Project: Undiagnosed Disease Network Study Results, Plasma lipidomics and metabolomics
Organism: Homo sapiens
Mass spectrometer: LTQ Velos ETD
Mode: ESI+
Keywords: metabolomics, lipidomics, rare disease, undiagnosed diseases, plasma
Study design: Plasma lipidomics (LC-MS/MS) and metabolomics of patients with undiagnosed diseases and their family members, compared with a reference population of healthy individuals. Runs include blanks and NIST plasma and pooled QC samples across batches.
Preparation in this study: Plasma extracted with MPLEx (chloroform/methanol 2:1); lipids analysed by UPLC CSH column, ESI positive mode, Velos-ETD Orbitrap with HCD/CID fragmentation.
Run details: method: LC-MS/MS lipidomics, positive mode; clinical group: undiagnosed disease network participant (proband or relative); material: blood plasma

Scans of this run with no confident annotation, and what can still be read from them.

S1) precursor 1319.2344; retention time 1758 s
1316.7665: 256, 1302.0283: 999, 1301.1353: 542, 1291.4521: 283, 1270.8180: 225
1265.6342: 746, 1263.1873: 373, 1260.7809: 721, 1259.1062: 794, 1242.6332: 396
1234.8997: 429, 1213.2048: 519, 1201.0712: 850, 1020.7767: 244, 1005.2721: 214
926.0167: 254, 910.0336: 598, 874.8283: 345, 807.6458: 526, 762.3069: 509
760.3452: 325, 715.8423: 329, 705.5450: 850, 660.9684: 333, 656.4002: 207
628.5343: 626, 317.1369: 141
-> Ion formula C90H160NO4+; adduct and structure open. This ion alone may not settle the call.

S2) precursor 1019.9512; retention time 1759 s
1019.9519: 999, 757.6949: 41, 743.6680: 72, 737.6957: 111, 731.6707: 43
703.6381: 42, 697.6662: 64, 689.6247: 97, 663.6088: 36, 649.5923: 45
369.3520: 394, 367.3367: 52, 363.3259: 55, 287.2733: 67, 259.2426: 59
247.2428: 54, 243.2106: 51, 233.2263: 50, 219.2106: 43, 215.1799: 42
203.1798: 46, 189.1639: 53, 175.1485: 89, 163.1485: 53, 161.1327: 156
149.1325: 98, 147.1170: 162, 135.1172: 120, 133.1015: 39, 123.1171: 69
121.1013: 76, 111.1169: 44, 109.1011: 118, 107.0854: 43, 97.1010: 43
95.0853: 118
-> Ion C72H123O2+, likely [M+H]+ of C72H122O2; structure open. A better scan would help confirm this.
Possible structures for C72H122O2 [M+H]+ (probability): CC(C)CCCC(C)C1CCC2C3CC=C4CC(CCCCCCCCC=CCCCCCCCC(=O)OC5CCC6(C)C(=CCC7C6CCC6(C)C(C(C)CCCC(C)C)CCC76)C5)CCC4(C)C3CCC12C: 0.25 | something else: 0.75
Peaks: 95.0853 C7H11+ | 97.1010 C7H13+ | 107.0854 C8H11+ | 109.1011 C8H13+ | 111.1169 C8H15+ | 121.1013 C9H13+ | 123.1171 C9H15+ | 133.1015 C10H13+ | 135.1172 C10H15+ | 147.1170 C11H15+ | 149.1325 C11H17+ | 161.1327 C12H17+ | 163.1485 C12H19+ | 175.1485 C13H19+ | 189.1639 C14H21+ | 203.1798 C15H23+ | 215.1799 C16H23+ | 219.2106 C16H27+ | 233.2263 C17H29+ | 243.2106 C18H27+ | 247.2428 C18H31+ | 259.2426 C19H31+ | 287.2733 C21H35+ | 363.3259 C24H43O2+ | 367.3367 C27H43+ | 369.3520 C27H45+ | 649.5923 C45H77O2+ | 663.6088 C46H79O2+ | 689.6247 C48H81O2+ | 697.6662 C51H85+ | 703.6381 C49H83O2+ | 731.6707 C51H87O2+ | 737.6957 C54H89+ | 743.6680 C52H87O2+ | 1019.9519 C72H123O2+ precursor

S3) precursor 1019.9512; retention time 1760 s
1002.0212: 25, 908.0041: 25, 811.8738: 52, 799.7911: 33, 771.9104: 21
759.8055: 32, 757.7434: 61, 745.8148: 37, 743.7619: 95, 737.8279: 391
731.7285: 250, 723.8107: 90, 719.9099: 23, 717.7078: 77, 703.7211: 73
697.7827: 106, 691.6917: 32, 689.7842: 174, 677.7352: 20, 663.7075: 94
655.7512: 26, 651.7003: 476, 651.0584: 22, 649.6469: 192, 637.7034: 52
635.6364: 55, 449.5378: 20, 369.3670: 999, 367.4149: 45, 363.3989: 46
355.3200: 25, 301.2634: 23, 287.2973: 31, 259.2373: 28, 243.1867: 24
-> Tentative composition C72H123O2+. A better scan would help confirm this. Much of the strong signal is not assigned to this ion.

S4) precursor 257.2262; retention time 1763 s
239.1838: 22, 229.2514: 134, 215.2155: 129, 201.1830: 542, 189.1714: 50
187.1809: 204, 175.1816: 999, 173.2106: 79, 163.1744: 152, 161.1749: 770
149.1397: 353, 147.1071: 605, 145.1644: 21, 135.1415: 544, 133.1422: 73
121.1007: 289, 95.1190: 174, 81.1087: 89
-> Ion formula C19H29+; adduct and structure open. A better scan would help confirm this. Much of the strong signal is not assigned to this ion.

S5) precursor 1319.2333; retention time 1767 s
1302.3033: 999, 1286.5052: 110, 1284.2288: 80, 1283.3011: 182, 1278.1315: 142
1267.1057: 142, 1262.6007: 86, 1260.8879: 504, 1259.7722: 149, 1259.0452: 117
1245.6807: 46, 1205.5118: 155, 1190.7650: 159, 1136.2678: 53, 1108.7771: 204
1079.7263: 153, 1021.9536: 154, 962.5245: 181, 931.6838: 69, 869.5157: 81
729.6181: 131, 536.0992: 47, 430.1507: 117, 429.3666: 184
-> Ion formula C90H160NO4+; adduct and structure open. This ion alone may not settle the call. Much of the strong signal is not assigned to this ion.

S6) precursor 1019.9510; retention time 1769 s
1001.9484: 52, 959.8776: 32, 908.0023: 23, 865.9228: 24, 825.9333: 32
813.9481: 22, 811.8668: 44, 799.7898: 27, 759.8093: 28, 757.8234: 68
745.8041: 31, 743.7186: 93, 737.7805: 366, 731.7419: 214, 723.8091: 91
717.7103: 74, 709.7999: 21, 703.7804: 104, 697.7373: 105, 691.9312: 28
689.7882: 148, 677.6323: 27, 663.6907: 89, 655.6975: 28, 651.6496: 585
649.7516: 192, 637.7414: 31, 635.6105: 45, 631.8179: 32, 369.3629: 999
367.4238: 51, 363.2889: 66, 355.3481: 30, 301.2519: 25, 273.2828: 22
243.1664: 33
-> Tentative composition C72H123O2+. A better scan would help confirm this.

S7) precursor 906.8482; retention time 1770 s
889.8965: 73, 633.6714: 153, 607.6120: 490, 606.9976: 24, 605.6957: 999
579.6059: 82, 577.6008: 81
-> Tentative composition C57H112NO6+.
Peaks: 579.6059 C39H79O2+ | 605.6957 C43H89+

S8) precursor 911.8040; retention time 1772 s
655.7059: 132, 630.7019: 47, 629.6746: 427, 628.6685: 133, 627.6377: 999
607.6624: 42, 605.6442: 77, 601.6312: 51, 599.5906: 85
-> Ion formula C57H108NaO6+; adduct and structure open. A better scan would help confirm this.

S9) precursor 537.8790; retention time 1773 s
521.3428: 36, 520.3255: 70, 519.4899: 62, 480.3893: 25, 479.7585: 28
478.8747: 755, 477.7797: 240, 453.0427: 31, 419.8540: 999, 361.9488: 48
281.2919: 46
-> Reads as inorganic or metal-containing ion. A better scan would help confirm this.

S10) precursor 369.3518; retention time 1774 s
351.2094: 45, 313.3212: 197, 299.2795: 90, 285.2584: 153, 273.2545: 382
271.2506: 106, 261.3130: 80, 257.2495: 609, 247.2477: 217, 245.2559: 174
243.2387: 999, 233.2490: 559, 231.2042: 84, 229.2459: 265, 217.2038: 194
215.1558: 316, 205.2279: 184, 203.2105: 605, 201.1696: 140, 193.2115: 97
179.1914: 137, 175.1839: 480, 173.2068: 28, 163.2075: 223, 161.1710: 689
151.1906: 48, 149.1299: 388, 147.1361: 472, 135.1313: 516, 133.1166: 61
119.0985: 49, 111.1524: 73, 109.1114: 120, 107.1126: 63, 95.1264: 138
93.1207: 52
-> Tentative composition C27H45+. A better scan would help confirm this. Much of the strong signal is not assigned to this ion.

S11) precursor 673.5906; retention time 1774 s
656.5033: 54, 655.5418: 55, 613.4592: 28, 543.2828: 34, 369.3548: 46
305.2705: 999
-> Ion formula C45H78NaO2+; adduct and structure open. A better scan would help confirm this.

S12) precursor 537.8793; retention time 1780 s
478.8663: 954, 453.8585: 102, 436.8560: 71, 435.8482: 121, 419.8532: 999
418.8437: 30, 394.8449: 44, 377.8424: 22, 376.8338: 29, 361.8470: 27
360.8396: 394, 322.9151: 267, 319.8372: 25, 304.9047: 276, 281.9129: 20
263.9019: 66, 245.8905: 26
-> Reads as inorganic or metal-containing ion.

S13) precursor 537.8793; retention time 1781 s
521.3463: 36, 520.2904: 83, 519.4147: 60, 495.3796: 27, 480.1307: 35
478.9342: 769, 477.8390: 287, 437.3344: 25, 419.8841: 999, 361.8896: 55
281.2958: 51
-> Reads as inorganic or metal-containing ion.

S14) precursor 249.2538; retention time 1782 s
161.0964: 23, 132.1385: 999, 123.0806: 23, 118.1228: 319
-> Low-mass fragments fit 132.1385 C7H18NO+, 118.1228 C6H16NO+. No formula scored well. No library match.

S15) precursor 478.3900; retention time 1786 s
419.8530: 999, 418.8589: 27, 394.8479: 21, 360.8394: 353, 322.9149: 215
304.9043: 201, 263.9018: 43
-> Tentative composition C29H52NO4+. A better scan would help confirm this. Much of the strong signal is not assigned to this ion.
